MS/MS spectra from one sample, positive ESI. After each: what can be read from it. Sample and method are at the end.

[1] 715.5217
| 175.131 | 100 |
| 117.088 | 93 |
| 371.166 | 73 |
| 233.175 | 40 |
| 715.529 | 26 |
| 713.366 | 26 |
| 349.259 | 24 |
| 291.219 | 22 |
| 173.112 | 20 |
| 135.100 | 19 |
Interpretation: Ion formula C36H75O13+; adduct and structure open. A better scan would help confirm this. Some main peaks are unassigned, so the spectrum may be mixed. RT 335 s.

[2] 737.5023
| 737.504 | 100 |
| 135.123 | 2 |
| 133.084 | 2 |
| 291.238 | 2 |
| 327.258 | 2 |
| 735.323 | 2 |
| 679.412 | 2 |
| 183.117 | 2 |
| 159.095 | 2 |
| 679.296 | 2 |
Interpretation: Ion formula C36H74NaO13+; adduct and structure open. This ion alone may not settle the call. RT 337 s.

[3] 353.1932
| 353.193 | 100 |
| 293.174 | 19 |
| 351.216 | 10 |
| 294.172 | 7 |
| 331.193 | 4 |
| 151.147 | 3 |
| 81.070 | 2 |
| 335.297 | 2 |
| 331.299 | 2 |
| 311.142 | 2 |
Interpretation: Ion formula C17H30NaO6+; adduct and structure open. A better scan would help confirm this. RT 338 s.

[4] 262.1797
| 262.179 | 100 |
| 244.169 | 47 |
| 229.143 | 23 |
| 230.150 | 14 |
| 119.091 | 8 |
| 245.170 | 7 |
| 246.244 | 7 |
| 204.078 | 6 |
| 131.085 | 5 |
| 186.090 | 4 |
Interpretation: Precursor loses H2O to 244.169. Ion formula C16H24NO2+; adduct and structure open. A better scan would help confirm this. RT 340 s.

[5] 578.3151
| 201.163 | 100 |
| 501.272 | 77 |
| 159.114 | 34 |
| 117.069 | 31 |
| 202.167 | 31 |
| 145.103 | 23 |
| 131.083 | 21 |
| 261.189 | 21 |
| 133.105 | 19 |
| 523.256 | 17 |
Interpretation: Best ion formula, uncertain: C27H48NO12+. A better scan would help confirm this. RT 340 s.

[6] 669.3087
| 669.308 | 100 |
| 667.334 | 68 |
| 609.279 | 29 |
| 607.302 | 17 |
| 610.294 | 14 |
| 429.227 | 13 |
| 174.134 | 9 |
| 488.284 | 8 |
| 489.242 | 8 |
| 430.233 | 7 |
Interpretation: Precursor loses C6H12O6 to 489.242. Best ion formula, uncertain: C31H50NaO14+. A better scan would help confirm this. RT 340 s.

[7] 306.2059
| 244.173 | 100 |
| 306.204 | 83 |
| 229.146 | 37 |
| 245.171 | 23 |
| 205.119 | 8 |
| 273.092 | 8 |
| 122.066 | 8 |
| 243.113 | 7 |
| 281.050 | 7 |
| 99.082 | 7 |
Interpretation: Best ion formula, uncertain: C18H28NO3+. A better scan would help confirm this. RT 341 s.

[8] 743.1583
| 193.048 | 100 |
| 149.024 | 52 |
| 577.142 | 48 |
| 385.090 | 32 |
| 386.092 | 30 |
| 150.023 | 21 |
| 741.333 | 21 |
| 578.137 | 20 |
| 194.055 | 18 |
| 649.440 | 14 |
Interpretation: Best ion formula, uncertain: C38H31O16+. A better scan would help confirm this. Estimated probability 0.83. RT 342 s.
Structure candidates for C38H30O16 [M+H]+, most likely first: O=C(O)c1ccc(C(=O)OCCOC(=O)c2ccc(C(=O)OCCOC(=O)c3ccc(C(=O)OCCOC(=O)c4ccc(C(=O)O)cc4)cc3)cc2)cc1 0.25; other 0.75

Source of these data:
Species: Homo sapiens
Instrument: maXis impact HD
Preparation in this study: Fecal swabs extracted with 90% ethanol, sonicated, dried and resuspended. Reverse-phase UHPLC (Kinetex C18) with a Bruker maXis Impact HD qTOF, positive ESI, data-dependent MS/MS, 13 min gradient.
Material: stool (fecal swab)
Extract: 90% ethanol-water
Method: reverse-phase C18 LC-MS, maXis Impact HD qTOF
Dataset: American Gut Phase 1 - Metabolomics
